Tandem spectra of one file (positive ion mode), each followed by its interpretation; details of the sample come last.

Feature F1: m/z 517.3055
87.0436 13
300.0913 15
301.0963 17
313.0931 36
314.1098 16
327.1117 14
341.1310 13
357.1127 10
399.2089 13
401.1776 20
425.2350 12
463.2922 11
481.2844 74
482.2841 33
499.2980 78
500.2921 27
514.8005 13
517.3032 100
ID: Precursor loses 2 H2O to 481.2844. Fragments with one fitting formula: 87.0436 C4H7O2+. Observed at 392 s.

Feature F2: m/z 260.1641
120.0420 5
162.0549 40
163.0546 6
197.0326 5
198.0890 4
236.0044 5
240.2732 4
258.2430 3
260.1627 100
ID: Formula candidates: C16H22NO2+ 0.26. Observed at 333 s.

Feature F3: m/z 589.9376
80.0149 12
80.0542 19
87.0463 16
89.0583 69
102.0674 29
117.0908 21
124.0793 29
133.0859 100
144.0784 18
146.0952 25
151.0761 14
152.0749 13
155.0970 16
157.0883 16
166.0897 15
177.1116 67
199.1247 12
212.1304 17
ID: Fragments with one fitting formula: 133.0859 C6H13O3+, 117.0908 C6H13O2+. Observed at 275 s.

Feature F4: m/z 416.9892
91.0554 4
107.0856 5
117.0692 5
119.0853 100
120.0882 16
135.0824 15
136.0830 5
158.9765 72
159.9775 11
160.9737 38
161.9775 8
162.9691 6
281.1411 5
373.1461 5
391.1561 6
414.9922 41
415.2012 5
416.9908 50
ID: Likely inorganic or metal-containing ion. This scan alone may not settle the call. Observed at 317 s.

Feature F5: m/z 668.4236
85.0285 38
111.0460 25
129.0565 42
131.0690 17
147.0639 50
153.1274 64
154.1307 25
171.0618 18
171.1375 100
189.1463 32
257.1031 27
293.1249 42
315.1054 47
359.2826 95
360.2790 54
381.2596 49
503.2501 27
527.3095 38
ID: Composition C32H62NO13+; not identified further. Observed at 361 s.

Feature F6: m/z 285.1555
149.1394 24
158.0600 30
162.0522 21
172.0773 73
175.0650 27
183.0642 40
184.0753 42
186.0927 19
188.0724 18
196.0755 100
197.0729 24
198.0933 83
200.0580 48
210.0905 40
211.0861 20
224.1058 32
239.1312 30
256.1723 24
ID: Fragments with one fitting formula: 149.1394 C5H17N4O+. Observed at 313 s.

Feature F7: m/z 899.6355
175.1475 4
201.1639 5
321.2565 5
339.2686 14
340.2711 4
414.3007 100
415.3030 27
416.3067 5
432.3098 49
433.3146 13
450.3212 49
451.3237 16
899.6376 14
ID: Composition C52H87N2O10+; not identified further. Observed at 293 s.

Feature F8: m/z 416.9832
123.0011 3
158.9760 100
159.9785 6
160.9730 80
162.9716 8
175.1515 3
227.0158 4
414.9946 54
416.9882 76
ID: Likely inorganic or metal-containing ion. Observed at 338 s.

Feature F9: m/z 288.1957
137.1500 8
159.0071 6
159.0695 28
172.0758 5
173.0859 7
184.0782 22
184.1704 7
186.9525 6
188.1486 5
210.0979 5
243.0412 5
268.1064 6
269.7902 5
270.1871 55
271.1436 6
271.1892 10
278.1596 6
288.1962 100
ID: Composition C18H26NO2+; not identified further. This scan alone may not settle the call. Observed at 278 s.

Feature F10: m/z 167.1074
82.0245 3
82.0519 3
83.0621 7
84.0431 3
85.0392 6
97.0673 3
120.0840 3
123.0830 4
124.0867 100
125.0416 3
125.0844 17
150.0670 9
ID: Unassigned. Observed at 585 s.

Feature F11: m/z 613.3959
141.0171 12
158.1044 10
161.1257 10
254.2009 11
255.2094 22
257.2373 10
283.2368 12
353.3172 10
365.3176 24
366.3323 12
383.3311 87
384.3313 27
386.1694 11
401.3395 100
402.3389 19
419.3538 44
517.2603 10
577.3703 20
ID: Composition C33H57O10+; not identified further. This scan alone may not settle the call. Observed at 285 s.

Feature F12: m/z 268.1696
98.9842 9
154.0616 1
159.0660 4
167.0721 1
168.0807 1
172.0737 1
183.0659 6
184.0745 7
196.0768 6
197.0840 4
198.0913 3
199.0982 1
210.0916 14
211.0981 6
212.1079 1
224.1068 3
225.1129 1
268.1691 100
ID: Fragments with one fitting formula: 168.0807 C12H10N+. Observed at 316 s.

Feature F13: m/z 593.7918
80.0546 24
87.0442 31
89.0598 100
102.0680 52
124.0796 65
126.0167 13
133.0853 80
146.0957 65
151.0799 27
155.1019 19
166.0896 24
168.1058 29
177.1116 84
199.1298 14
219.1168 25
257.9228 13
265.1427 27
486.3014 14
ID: Fragments with one fitting formula: 146.0957 C10H12N+, 133.0853 C6H13O3+, 89.0598 C4H9O2+, 87.0442 C4H7O2+. Observed at 276 s.

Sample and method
Organism: Homo sapiens
Acquired on: maXis
Study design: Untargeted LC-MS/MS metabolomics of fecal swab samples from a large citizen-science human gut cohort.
Clinical group: unhealthy (not otherwise specified)
Extract: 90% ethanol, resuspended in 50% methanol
Material: feces
Data set: AmericanGut3K dataset
Tags: Fecal
